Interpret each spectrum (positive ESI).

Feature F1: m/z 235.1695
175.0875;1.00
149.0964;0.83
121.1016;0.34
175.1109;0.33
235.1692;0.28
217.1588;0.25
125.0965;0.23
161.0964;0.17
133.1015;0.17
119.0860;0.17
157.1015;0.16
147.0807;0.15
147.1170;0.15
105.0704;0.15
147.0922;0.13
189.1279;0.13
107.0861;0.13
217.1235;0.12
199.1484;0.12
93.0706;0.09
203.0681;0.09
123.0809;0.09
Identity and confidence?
Composition C15H23O2+; not identified further. Elutes at 4.2 min.
Fragment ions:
  235.1692 C15H23O2+ (precursor)
  217.1588 C15H21O+ loss of H2O
  199.1484 C15H19+ loss of 2 H2O
  189.1279 C13H17O+ loss of C2H6O
  161.0964 C11H13O+ loss of C4H10O
  157.1015 C12H13+ loss of C3H10O2
  149.0964 C10H13O+ loss of C5H10O
  147.1170 C11H15+ loss of C4H8O2
  147.0807 C10H11O+ loss of C5H12O
  133.1015 C10H13+ loss of C5H10O2
  125.0965 C8H13O+ loss of C7H10O
  123.0809 C8H11O+ loss of C7H12O
  121.1016 C9H13+ loss of C6H10O2
  119.0860 C9H11+ loss of C6H12O2
  107.0861 C8H11+ loss of C7H12O2
  105.0704 C8H9+ loss of C7H14O2
  93.0706 C7H9+ loss of C8H14O2

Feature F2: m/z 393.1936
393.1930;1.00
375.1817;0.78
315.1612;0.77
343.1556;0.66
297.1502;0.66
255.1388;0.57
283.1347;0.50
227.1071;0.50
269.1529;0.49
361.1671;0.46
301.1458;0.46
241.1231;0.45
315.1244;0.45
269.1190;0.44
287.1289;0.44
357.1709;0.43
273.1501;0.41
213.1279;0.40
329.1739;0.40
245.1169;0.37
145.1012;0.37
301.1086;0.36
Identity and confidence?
Ion C21H29O7+, likely [M+H]+ of C21H28O7; structure open. Elutes at 4.2 min.
Fragment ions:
  393.1930 C21H29O7+ (precursor)
  375.1817 C21H27O6+ loss of H2O
  361.1671 C20H25O6+ loss of CH4O
  357.1709 C21H25O5+ loss of 2 H2O
  343.1556 C20H23O5+ loss of CH6O2
  315.1612 C19H23O4+ loss of C2H6O3
  315.1244 C18H19O5+ loss of C3H10O2
  301.1458 C18H21O4+ loss of C3H8O3
  297.1502 C19H21O3+ loss of C2H8O4
  287.1289 C17H19O4+ loss of C4H10O3
  283.1347 C18H19O3+ loss of C3H10O4
  273.1501 C17H21O3+ loss of C4H8O4
  255.1388 C17H19O2+ loss of C4H10O5
  245.1169 C15H17O3+ loss of C6H12O4
  241.1231 C16H17O2+ loss of C5H12O5
  227.1071 C15H15O2+ loss of C6H14O5
  213.1279 C15H17O+ loss of C6H12O6
  145.1012 C11H13+

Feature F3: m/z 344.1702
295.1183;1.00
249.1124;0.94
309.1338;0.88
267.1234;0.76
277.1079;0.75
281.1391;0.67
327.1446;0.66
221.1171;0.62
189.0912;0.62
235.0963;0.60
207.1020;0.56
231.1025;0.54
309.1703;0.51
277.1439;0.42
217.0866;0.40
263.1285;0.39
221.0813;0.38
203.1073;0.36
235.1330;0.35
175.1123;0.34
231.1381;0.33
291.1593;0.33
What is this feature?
Probably not a sample metabolite as such: calcium adduct ion, CaC13H31NO5Na+. Elutes at 4.2 min.

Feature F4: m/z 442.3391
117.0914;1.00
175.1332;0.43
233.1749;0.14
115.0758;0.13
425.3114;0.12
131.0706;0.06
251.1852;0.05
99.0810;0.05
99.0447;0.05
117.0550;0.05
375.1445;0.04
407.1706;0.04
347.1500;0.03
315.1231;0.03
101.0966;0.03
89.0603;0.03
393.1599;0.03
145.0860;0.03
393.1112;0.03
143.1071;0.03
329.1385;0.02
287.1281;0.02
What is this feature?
[M+NH4]+ of C21H44O8; best candidate, uncertain: PPG (7), CC(O)COC(C)COC(C)COC(C)COC(C)COC(C)COC(C)CO. Likely class: Organooxygen compounds. Elutes at 4.2 min.
Fragment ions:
  425.3114 C21H45O8+ loss of NH3
  251.1852 C12H27O5+ loss of C9H21NO3
  233.1749 C12H25O4+
  175.1332 C9H19O3+
  131.0706 C6H11O3+
  117.0914 C6H13O2+
  117.0550 C5H9O3+
  115.0758 C6H11O2+
  99.0810 C6H11O+
  99.0447 C5H7O2+
Structure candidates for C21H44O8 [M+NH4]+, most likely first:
  PPG (7), CC(O)COC(C)COC(C)COC(C)COC(C)COC(C)COC(C)CO (66%)
  CC(O)COCC(C)OCC(C)OCC(C)OCC(C)OCC(C)OCC(C)O (4%)
  something else (30%)

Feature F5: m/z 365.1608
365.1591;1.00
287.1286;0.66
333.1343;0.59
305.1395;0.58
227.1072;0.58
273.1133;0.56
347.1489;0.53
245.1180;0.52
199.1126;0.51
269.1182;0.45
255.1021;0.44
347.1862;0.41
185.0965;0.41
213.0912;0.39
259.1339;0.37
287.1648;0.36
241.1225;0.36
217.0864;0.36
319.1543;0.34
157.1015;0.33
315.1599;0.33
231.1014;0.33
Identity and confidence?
Ion C19H25O7+, likely [M+H]+ of C19H24O7; structure open. Elutes at 4.3 min.
Fragment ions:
  365.1591 C19H25O7+ (precursor)
  347.1489 C19H23O6+ loss of H2O
  333.1343 C18H21O6+ loss of CH4O
  319.1543 C18H23O5+ loss of CH2O2
  305.1395 C17H21O5+ loss of C2H4O2
  287.1648 C18H23O3+ loss of CH2O4
  287.1286 C17H19O4+ loss of C2H6O3
  273.1133 C16H17O4+ loss of C3H8O3
  269.1182 C17H17O3+ loss of C2H8O4
  259.1339 C16H19O3+ loss of C3H6O4
  255.1021 C16H15O3+ loss of C3H10O4
  245.1180 C15H17O3+ loss of C4H8O4
  241.1225 C16H17O2+ loss of C3H8O5
  231.1014 C14H15O3+ loss of C5H10O4
  227.1072 C15H15O2+ loss of C4H10O5
  217.0864 C13H13O3+ loss of C6H12O4
  213.0912 C14H13O2+ loss of C5H12O5
  199.1126 C14H15O+ loss of C5H10O6
  185.0965 C13H13O+ loss of C6H12O6
  157.1015 C12H13+

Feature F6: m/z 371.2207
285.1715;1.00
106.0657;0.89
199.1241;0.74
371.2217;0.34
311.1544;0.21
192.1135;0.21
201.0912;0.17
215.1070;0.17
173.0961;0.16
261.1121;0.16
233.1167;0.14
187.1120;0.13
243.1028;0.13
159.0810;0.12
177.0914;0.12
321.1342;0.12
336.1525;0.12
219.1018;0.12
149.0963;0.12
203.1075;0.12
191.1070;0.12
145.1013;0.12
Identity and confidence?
Small ions: 145.1013 C11H13+, 106.0657 C7H8N+. Elutes at 4.3 min.

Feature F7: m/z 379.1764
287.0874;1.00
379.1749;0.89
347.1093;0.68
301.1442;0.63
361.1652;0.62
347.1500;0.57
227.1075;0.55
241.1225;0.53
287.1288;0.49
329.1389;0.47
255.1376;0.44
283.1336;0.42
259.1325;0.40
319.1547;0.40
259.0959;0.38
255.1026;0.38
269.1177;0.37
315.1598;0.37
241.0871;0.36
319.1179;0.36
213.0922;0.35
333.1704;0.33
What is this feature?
Ion C20H27O7+, likely [M+H]+ of C20H26O7; structure open. Elutes at 4.3 min.
Fragment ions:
  379.1749 C20H27O7+ (precursor)
  361.1652 C20H25O6+ loss of H2O
  347.1500 C19H23O6+ loss of CH4O
  333.1704 C19H25O5+ loss of CH2O2
  329.1389 C19H21O5+ loss of CH6O2
  319.1547 C18H23O5+ loss of C2H4O2
  319.1179 C17H19O6+ loss of C3H8O
  315.1598 C19H23O4+ loss of CH2O2 + H2O
  301.1442 C18H21O4+ loss of C2H6O3
  287.1288 C17H19O4+ loss of C3H8O3
  283.1336 C18H19O3+ loss of C2H8O4
  269.1177 C17H17O3+ loss of C3H10O4
  259.1325 C16H19O3+ loss of C4H8O4
  255.1376 C17H19O2+ loss of C3H8O5
  241.1225 C16H17O2+ loss of C4H10O5
  227.1075 C15H15O2+ loss of C5H12O5
  213.0922 C14H13O2+ loss of C6H14O5

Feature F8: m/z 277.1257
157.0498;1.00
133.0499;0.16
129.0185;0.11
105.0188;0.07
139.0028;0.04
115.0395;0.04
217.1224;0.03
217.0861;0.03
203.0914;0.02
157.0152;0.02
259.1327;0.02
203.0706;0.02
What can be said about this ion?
Ranked ion formulas (unconfirmed): C10H22NaO7+ (score 0.14, explains 61%). Elutes at 4.3 min.

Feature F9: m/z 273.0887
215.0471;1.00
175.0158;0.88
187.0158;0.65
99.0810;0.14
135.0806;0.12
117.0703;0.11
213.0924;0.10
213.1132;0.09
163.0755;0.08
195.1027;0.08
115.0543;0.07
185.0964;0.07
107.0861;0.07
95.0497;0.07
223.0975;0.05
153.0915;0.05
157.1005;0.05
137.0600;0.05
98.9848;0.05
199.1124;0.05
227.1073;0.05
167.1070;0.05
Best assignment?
Tentative composition C12H18O5P+. Elutes at 4.3 min.
Fragment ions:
  215.0471 C9H12O4P+ loss of C3H6O
  187.0158 C7H8O4P+ loss of C5H10O
  175.0158 C6H8O4P+ loss of C6H10O
  167.1070 C10H15O2+ loss of C2H3O3P
  163.0755 C10H11O2+ loss of C2H7O3P
  153.0915 C9H13O2+ loss of C3H5O3P
  137.0600 C8H9O2+ loss of C4H9O3P
  135.0806 C9H11O+ loss of C3H7O4P
  117.0703 C9H9+ loss of C3H9O5P
  115.0543 C9H7+ loss of C3H11O5P
  107.0861 C8H11+ loss of C4H7O5P
  99.0810 C6H11O+ loss of C6H7O4P
  98.9848 H4O4P+ loss of C12H14O
  95.0497 C6H7O+ loss of C6H11O4P

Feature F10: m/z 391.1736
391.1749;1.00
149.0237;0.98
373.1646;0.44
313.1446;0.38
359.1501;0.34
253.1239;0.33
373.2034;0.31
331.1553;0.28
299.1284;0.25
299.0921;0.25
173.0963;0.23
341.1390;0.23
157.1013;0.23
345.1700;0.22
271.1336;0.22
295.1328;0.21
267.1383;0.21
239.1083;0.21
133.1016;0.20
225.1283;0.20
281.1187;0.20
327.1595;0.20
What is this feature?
Ion C21H27O7+, likely [M+H]+ of C21H26O7; structure open. A better scan would help confirm this. Elutes at 4.3 min.
Fragment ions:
  391.1749 C21H27O7+ (precursor)
  373.1646 C21H25O6+ loss of H2O
  359.1501 C20H23O6+ loss of CH4O
  345.1700 C20H25O5+ loss of CH2O2
  341.1390 C20H21O5+ loss of CH6O2
  331.1553 C19H23O5+ loss of C2H4O2
  327.1595 C20H23O4+ loss of CH2O2 + H2O
  313.1446 C19H21O4+ loss of C2H6O3
  299.1284 C18H19O4+ loss of C3H8O3
  295.1328 C19H19O3+ loss of C2H8O4
  281.1187 C18H17O3+ loss of C3H10O4
  271.1336 C17H19O3+ loss of C4H8O4
  267.1383 C18H19O2+ loss of C3H8O5
  253.1239 C17H17O2+ loss of C4H10O5
  239.1083 C16H15O2+ loss of C5H12O5
  225.1283 C16H17O+ loss of C5H10O6
  173.0963 C12H13O+
  157.1013 C12H13+
  149.0237 C8H5O3+
  133.1016 C10H13+

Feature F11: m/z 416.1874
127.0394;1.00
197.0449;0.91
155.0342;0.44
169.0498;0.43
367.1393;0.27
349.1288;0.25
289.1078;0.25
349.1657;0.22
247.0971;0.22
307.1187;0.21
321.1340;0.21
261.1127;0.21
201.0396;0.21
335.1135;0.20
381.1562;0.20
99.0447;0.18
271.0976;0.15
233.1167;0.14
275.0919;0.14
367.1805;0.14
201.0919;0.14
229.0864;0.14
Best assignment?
Ranked ion formulas (unconfirmed): C17H31NNaO9+ (score 0.11, explains 88%). Small ions: 99.0447 C5H7O2+. Elutes at 4.4 min.

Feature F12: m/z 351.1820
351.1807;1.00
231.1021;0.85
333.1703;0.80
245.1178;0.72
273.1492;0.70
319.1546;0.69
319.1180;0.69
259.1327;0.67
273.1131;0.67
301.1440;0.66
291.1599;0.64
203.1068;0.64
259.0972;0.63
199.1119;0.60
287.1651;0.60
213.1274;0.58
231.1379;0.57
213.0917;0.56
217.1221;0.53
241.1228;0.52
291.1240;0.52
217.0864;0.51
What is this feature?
Ion C19H27O6+, likely [M+H]+ of C19H26O6; structure open. Elutes at 4.4 min.
Fragment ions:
  351.1807 C19H27O6+ (precursor)
  333.1703 C19H25O5+ loss of H2O
  319.1546 C18H23O5+ loss of CH4O
  301.1440 C18H21O4+ loss of CH6O2
  291.1599 C17H23O4+ loss of C2H4O2
  291.1240 C16H19O5+ loss of C3H8O
  287.1651 C18H23O3+ loss of CH2O2 + H2O
  273.1492 C17H21O3+ loss of C2H6O3
  273.1131 C16H17O4+ loss of C3H10O2
  259.1327 C16H19O3+ loss of C3H8O3
  245.1178 C15H17O3+ loss of C4H10O3
  241.1228 C16H17O2+ loss of C3H10O4
  231.1379 C15H19O2+ loss of C4H8O4
  231.1021 C14H15O3+ loss of C5H12O3
  217.1221 C14H17O2+ loss of C5H10O4
  217.0864 C13H13O3+ loss of C6H14O3
  213.1274 C15H17O+ loss of C4H10O5
  203.1068 C13H15O2+ loss of C6H12O4
  199.1119 C14H15O+ loss of C5H12O5

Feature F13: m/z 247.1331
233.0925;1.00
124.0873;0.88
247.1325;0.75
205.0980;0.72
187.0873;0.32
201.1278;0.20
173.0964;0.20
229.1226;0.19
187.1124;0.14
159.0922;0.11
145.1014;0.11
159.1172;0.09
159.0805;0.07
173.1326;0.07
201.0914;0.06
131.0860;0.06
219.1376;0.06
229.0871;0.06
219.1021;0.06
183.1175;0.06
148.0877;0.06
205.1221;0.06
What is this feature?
Composition C15H19O3+; not identified further. Elutes at 4.4 min.

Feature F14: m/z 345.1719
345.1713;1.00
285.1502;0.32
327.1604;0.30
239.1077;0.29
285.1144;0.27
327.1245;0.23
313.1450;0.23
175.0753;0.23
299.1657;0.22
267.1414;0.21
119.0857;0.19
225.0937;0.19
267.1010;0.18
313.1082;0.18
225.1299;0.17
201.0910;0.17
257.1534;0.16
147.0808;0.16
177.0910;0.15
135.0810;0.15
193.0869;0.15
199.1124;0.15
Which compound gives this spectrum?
Composition C20H25O5+; not identified further. A better scan would help confirm this. Elutes at 4.5 min.
Fragment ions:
  345.1713 C20H25O5+ (precursor)
  327.1604 C20H23O4+ loss of H2O
  313.1450 C19H21O4+ loss of CH4O
  299.1657 C19H23O3+ loss of CH2O2
  285.1502 C18H21O3+ loss of C2H4O2
  285.1144 C17H17O4+ loss of C3H8O
  257.1534 C17H21O2+ loss of C3H4O3
  239.1077 C16H15O2+ loss of C4H10O3
  201.0910 C13H13O2+ loss of C7H12O3
  199.1124 C14H15O+ loss of C6H10O4
  193.0869 C11H13O3+ loss of C9H12O2
  177.0910 C11H13O2+ loss of C9H12O3
  175.0753 C11H11O2+ loss of C9H14O3
  147.0808 C10H11O+ loss of C10H14O4
  135.0810 C9H11O+
  119.0857 C9H11+

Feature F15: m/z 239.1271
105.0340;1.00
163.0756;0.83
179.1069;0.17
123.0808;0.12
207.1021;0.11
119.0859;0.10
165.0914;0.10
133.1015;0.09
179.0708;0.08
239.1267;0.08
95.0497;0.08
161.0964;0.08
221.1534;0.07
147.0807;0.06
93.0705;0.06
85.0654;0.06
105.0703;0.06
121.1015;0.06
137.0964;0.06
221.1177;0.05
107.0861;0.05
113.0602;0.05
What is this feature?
Ion C13H19O4+, likely [M+H]+ of C13H18O4; structure open. Elutes at 4.5 min.
Fragment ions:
  239.1267 C13H19O4+ (precursor)
  221.1177 C13H17O3+ loss of H2O
  207.1021 C12H15O3+ loss of CH4O
  179.1069 C11H15O2+ loss of C2H4O2
  179.0708 C10H11O3+ loss of C3H8O
  165.0914 C10H13O2+ loss of C3H6O2
  163.0756 C10H11O2+ loss of C3H8O2
  161.0964 C11H13O+ loss of C2H6O3
  147.0807 C10H11O+ loss of C3H8O3
  137.0964 C9H13O+ loss of C4H6O3
  133.1015 C10H13+ loss of C3H6O4
  123.0808 C8H11O+ loss of C5H8O3
  121.1015 C9H13+ loss of C4H6O4
  119.0859 C9H11+ loss of C4H8O4
  113.0602 C6H9O2+ loss of C7H10O2
  107.0861 C8H11+ loss of C5H8O4
  105.0703 C8H9+ loss of C5H10O4
  105.0340 C7H5O+ loss of C6H14O3
  95.0497 C6H7O+ loss of C7H12O3
  93.0705 C7H9+ loss of C6H10O4
  85.0654 C5H9O+ loss of C8H10O3

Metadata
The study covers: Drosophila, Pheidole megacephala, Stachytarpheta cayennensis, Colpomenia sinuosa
MS platform: Q Exactive
Latitude and longitude as deposited: 21.63 N, 158.05 W
Method: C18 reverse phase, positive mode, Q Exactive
Material: seawater dissolved organic matter
Extract: methanol (100%)
Title: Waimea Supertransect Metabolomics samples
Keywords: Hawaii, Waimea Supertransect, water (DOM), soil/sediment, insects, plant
